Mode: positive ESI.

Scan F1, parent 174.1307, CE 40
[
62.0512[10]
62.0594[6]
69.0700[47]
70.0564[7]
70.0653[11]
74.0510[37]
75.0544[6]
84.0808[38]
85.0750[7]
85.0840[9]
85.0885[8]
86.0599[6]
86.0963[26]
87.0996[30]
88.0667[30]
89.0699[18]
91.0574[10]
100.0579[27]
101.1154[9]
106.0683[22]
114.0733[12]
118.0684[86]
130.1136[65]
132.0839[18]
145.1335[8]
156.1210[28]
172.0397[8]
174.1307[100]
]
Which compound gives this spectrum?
Tentative composition C9H20NS+. This spectrum alone may not be enough to confirm it. RT 4.8 min.

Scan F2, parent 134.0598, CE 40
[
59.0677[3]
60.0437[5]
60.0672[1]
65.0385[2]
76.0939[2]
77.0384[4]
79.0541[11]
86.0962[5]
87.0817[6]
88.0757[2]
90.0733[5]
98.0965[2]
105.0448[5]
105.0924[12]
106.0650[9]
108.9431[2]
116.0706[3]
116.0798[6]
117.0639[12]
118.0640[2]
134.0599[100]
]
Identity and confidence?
Ion formula C8H8NO+; adduct and structure open. The spectrum may be mixed. RT 5.0 min.

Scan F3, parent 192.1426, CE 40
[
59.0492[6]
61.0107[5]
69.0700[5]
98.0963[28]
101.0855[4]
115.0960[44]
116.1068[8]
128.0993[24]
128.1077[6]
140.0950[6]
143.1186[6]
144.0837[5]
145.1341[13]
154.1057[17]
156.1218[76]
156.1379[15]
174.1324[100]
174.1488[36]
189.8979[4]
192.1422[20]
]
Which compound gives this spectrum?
Neutral losses: H2O to 174.1324, 2 H2O to 156.1218. Fragments with one fitting formula: 116.1068 C6H14NO+, 59.0492 C3H7O+. The spectrum may be mixed. RT 5.1 min.

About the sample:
Species: Mus musculus
Acquired on: Thermo Q Exactive Orbitrap
Genotype: wild type
Material: embryonic stem cell derived eye organoids
Treatment: none (no isotopic labeling)
Extract: 80% methanol
Strain: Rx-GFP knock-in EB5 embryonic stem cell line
Sample: chromatography: HILIC; XBridge BEH Amide (100 x 3.0mm, 3.5um)
Title: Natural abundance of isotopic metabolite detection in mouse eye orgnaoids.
